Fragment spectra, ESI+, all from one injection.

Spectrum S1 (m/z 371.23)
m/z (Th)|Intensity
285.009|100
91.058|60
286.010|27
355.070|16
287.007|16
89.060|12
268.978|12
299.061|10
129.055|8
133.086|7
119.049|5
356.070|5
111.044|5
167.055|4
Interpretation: Likely siloxane background ion. (p = 0.95). Observed at 22.7 min.

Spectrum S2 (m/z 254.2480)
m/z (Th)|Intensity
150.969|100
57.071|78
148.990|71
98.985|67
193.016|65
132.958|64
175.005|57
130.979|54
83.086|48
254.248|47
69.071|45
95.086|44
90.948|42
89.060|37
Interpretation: Fragments with one fitting formula: 95.086 C7H11+, 83.086 C6H11+, 69.071 C5H9+, 57.071 C4H9+. No formula scored well. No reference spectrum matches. Observed at 22.6 min.

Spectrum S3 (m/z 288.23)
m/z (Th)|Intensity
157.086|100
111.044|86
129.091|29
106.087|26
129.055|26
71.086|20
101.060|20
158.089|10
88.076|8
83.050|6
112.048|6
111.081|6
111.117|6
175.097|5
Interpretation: Fragments with one fitting formula: 129.091 C7H13O2+, 129.055 C6H9O3+, 111.117 C8H15+, 111.081 C7H11O+, 106.087 C4H12NO2+, 101.060 C5H9O2+, 88.076 C4H10NO+, 83.050 C5H7O+, 71.086 C5H11+. No formula scored well. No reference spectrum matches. Observed at 22.7 min.

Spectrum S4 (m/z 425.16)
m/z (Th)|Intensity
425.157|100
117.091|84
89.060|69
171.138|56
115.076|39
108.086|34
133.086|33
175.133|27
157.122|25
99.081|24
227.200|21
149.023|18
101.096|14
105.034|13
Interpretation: Fragments with one fitting formula: 117.091 C6H13O2+, 115.076 C6H11O2+, 101.096 C6H13O+, 99.081 C6H11O+, 89.060 C4H9O2+. Commonly read as 89.060 (polyethylene glycol unit), though other structures fit. No formula scored well. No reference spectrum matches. Observed at 22.6 min.

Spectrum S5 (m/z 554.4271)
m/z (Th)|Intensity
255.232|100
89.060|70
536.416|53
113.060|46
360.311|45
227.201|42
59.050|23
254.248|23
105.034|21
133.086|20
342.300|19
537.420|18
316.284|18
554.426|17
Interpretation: Fragments with one fitting formula: 113.060 C6H9O2+, 89.060 C4H9O2+, 59.050 C3H7O+. Commonly read as 89.060 (polyethylene glycol unit), though other structures fit. No formula scored well. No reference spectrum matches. Observed at 22.6 min.

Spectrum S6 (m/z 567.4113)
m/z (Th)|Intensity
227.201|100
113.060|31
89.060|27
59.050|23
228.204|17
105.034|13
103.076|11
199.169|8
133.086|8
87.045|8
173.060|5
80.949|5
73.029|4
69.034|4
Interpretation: Fragments with one fitting formula: 113.060 C6H9O2+, 103.076 C5H11O2+, 89.060 C4H9O2+, 87.045 C4H7O2+, 59.050 C3H7O+. Commonly read as 89.060 (polyethylene glycol unit), though other structures fit. No formula scored well. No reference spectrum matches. Observed at 22.6 min.

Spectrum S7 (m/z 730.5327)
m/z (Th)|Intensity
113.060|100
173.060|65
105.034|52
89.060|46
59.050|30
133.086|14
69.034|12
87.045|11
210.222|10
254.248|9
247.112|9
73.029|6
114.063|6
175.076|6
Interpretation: Fragments with one fitting formula: 113.060 C6H9O2+, 89.060 C4H9O2+, 87.045 C4H7O2+, 73.029 C3H5O2+, 69.034 C4H5O+, 59.050 C3H7O+. Commonly read as 89.060 (polyethylene glycol unit), though other structures fit. No formula scored well. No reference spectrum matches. Observed at 22.5 min.

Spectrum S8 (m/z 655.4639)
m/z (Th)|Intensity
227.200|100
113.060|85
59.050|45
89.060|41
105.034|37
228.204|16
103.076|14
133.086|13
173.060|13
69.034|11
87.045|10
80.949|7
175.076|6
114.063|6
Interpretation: Fragments with one fitting formula: 113.060 C6H9O2+, 103.076 C5H11O2+, 89.060 C4H9O2+, 87.045 C4H7O2+, 69.034 C4H5O+, 59.050 C3H7O+. Commonly read as 89.060 (polyethylene glycol unit), though other structures fit. No formula scored well. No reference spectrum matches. Observed at 22.5 min.

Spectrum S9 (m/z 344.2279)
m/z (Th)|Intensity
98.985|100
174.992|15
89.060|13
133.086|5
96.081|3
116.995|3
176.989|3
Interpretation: Fragments with one fitting formula: 89.060 C4H9O2+. No formula scored well. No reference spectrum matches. Observed at 22.6 min.

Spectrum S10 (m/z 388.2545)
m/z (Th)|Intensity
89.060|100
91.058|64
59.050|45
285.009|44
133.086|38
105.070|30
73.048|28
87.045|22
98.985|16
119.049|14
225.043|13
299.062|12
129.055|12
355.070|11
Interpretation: Fragments with one fitting formula: 105.070 C8H9+, 89.060 C4H9O2+, 87.045 C4H7O2+, 59.050 C3H7O+. Commonly read as 89.060 (polyethylene glycol unit), though other structures fit. No formula scored well. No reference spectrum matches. Observed at 22.5 min.

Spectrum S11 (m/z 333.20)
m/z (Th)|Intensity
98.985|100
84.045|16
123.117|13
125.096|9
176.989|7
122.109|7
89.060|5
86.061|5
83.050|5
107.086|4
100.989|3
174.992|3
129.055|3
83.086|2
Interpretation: Fragments with one fitting formula: 125.096 C8H13O+, 123.117 C9H15+, 89.060 C4H9O2+, 86.061 C4H8NO+, 84.045 C4H6NO+. Commonly read as 84.045 (glutamate or glutamine fragment), though other structures fit. No formula scored well. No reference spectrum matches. Observed at 22.5 min.

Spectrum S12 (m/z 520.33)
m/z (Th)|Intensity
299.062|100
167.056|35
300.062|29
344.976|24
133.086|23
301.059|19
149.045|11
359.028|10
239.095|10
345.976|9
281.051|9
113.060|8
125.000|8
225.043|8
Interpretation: Likely siloxane background ion. (p = 0.95). Observed at 22.6 min.

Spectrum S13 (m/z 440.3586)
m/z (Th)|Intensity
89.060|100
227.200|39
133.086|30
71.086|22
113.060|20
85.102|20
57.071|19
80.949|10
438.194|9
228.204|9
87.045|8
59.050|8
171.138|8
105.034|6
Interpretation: Fragments with one fitting formula: 113.060 C6H9O2+, 89.060 C4H9O2+, 87.045 C4H7O2+, 85.102 C6H13+, 71.086 C5H11+, 59.050 C3H7O+, 57.071 C4H9+. Commonly read as 89.060 (polyethylene glycol unit), though other structures fit. No formula scored well. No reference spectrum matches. Observed at 22.5 min.

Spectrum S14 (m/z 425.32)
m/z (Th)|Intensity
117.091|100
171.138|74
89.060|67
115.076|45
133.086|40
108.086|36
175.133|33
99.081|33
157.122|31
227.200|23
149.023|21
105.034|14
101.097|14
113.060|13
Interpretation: Fragments with one fitting formula: 117.091 C6H13O2+, 115.076 C6H11O2+, 113.060 C6H9O2+, 101.097 C6H13O+, 99.081 C6H11O+, 89.060 C4H9O2+. Commonly read as 89.060 (polyethylene glycol unit), though other structures fit. No formula scored well. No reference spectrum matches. Observed at 22.7 min.

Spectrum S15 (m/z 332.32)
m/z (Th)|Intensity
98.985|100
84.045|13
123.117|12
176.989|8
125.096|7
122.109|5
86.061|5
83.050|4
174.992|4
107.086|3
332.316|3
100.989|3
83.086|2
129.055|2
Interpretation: Fragments with one fitting formula: 125.096 C8H13O+, 123.117 C9H15+, 84.045 C4H6NO+. No formula scored well. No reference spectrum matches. Observed at 22.5 min.

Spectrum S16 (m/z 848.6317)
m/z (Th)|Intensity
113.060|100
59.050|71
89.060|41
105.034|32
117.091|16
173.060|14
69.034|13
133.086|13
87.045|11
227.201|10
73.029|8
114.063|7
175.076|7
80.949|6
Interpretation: Fragments with one fitting formula: 117.091 C6H13O2+, 113.060 C6H9O2+, 89.060 C4H9O2+, 87.045 C4H7O2+, 73.029 C3H5O2+, 69.034 C4H5O+, 59.050 C3H7O+. Commonly read as 89.060 (polyethylene glycol unit), though other structures fit. No formula scored well. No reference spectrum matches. Observed at 22.5 min.

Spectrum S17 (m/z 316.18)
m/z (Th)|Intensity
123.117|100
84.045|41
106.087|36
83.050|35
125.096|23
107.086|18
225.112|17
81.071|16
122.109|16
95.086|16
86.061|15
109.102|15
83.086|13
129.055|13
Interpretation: Fragments with one fitting formula: 125.096 C8H13O+, 123.117 C9H15+, 109.102 C8H13+, 107.086 C8H11+, 106.087 C4H12NO2+, 95.086 C7H11+, 86.061 C4H8NO+, 84.045 C4H6NO+, 83.086 C6H11+, 83.050 C5H7O+, 81.071 C6H9+. Commonly read as 84.045 (glutamate or glutamine fragment), though other structures fit. No formula scored well. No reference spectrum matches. Observed at 22.5 min.

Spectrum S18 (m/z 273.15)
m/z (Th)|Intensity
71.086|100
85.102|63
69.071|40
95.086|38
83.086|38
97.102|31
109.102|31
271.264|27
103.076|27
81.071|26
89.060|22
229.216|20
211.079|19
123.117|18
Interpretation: Fragments with one fitting formula: 123.117 C9H15+, 109.102 C8H13+, 103.076 C5H11O2+, 97.102 C7H13+, 95.086 C7H11+, 89.060 C4H9O2+, 85.102 C6H13+, 83.086 C6H11+, 81.071 C6H9+, 71.086 C5H11+, 69.071 C5H9+. Commonly read as 89.060 (polyethylene glycol unit), though other structures fit. No formula scored well. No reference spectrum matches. Observed at 22.7 min.

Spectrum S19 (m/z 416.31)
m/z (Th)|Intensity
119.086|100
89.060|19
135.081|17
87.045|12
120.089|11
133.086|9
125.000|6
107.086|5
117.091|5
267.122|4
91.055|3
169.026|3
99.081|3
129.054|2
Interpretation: Fragments with one fitting formula: 119.086 C9H11+, 107.086 C8H11+, 89.060 C4H9O2+, 87.045 C4H7O2+. Commonly read as 89.060 (polyethylene glycol unit), though other structures fit. No formula scored well. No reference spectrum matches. Observed at 22.4 min.

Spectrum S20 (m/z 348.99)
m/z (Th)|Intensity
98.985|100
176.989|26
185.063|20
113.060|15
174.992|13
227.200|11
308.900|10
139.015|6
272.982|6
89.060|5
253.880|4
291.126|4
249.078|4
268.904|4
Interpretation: Fragments with one fitting formula: 113.060 C6H9O2+, 89.060 C4H9O2+. No formula scored well. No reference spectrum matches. Observed at 22.4 min.

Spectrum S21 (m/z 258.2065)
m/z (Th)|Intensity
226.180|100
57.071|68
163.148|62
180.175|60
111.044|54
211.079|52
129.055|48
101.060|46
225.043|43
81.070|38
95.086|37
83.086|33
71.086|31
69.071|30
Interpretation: Fragments with one fitting formula: 129.055 C6H9O3+, 101.060 C5H9O2+, 95.086 C7H11+, 83.086 C6H11+, 81.070 C6H9+, 71.086 C5H11+, 69.071 C5H9+. No formula scored well. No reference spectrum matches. Observed at 22.6 min.

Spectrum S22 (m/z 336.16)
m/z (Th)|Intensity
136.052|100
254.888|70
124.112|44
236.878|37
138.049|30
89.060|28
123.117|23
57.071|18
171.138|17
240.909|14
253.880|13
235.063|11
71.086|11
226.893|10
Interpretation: Fragments with one fitting formula: 124.112 C8H14N+, 123.117 C9H15+, 89.060 C4H9O2+, 71.086 C5H11+. Commonly read as 89.060 (polyethylene glycol unit), though other structures fit. No formula scored well. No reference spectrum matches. Observed at 22.7 min.

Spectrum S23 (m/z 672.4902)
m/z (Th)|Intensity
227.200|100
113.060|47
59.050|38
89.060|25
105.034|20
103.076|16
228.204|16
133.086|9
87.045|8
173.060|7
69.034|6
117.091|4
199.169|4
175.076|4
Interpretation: Fragments with one fitting formula: 113.060 C6H9O2+, 103.076 C5H11O2+, 89.060 C4H9O2+, 87.045 C4H7O2+, 69.034 C4H5O+, 59.050 C3H7O+. Commonly read as 89.060 (polyethylene glycol unit), though other structures fit. No formula scored well. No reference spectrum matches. Observed at 22.6 min.

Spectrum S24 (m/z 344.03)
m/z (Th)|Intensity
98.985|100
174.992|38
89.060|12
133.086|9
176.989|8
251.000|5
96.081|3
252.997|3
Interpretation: Fragments with one fitting formula: 89.060 C4H9O2+. No formula scored well. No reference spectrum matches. Observed at 22.6 min.

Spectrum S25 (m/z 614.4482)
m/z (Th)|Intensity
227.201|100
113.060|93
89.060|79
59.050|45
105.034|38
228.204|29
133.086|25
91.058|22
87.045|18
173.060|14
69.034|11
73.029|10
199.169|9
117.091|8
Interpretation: Fragments with one fitting formula: 117.091 C6H13O2+, 113.060 C6H9O2+, 89.060 C4H9O2+, 87.045 C4H7O2+, 73.029 C3H5O2+, 69.034 C4H5O+, 59.050 C3H7O+. Commonly read as 89.060 (polyethylene glycol unit), though other structures fit. No formula scored well. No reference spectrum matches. Observed at 22.6 min.

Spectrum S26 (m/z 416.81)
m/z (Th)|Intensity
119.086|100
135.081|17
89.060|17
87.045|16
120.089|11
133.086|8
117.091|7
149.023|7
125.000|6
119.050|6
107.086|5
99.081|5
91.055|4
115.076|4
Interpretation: Fragments with one fitting formula: 119.086 C9H11+, 117.091 C6H13O2+, 107.086 C8H11+, 89.060 C4H9O2+, 87.045 C4H7O2+. Commonly read as 89.060 (polyethylene glycol unit), though other structures fit. No formula scored well. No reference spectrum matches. Observed at 22.5 min.

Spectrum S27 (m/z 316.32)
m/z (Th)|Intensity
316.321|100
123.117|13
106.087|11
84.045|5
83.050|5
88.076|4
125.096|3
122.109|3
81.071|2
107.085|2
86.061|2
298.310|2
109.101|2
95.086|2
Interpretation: Fragments with one fitting formula: 109.101 C8H13+, 107.085 C8H11+, 106.087 C4H12NO2+, 95.086 C7H11+, 88.076 C4H10NO+, 86.061 C4H8NO+, 84.045 C4H6NO+, 83.050 C5H7O+, 81.071 C6H9+. Commonly read as 84.045 (glutamate or glutamine fragment), though other structures fit. No formula scored well. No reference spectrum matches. Observed at 22.5 min.

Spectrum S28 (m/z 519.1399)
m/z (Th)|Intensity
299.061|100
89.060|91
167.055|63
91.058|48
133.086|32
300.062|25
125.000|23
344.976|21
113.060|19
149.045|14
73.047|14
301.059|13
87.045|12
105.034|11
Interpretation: Likely siloxane background ion. (p = 0.95). Observed at 22.7 min.

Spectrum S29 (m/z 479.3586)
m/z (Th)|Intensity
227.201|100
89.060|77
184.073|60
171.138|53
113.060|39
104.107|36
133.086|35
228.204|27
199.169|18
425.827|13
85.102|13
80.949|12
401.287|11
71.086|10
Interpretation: Fragments with one fitting formula: 113.060 C6H9O2+, 104.107 C5H14NO+, 89.060 C4H9O2+, 85.102 C6H13+, 71.086 C5H11+. Commonly read as 104.107 (choline), 89.060 (polyethylene glycol unit), though other structures fit. No formula scored well. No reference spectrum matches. Observed at 22.5 min.

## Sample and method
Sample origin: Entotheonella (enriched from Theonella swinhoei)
MS platform: Q Exactive
Project: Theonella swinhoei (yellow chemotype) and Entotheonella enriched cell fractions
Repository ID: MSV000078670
